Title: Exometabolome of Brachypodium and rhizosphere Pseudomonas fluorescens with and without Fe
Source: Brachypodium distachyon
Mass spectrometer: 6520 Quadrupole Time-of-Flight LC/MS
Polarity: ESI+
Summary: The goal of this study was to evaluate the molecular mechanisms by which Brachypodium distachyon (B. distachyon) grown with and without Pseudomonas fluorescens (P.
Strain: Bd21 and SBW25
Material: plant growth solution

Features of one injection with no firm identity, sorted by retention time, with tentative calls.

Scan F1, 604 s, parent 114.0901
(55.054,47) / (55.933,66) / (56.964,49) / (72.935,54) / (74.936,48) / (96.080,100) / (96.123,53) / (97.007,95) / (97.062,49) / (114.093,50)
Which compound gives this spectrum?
Likely formula C6H11NO ([M+H]+, ion C6H12NO+). Much of the strong signal is not assigned to this ion.

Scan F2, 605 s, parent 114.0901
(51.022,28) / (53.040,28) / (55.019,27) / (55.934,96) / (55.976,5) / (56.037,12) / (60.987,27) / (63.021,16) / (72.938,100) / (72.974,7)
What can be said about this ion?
Reads as inorganic or metal-containing ion.

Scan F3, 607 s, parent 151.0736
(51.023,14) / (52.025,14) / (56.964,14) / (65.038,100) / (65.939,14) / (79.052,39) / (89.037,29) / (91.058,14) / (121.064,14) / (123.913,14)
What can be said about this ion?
Likely formula C9H10O2 ([M+H]+, ion C9H11O2+).
Chance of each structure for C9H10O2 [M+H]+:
4-ethoxybenzaldehyde, CCOc1ccc(C=O)cc1 0.06
3-cyclopenta-2,4-dien-1-yl-3-methoxyprop-2-enal, COC(=CC=O)C1C=CC=C1 0.04
Acetoanisole, COc1ccc(C(C)=O)cc1 0.03
none of these 0.87
Peak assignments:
121.064: C8H9O+ (loss of CH2O)
89.037: C7H5+ (loss of C2H6O2)
65.038: C5H5+ (loss of C4H6O2)
51.023: C4H3+
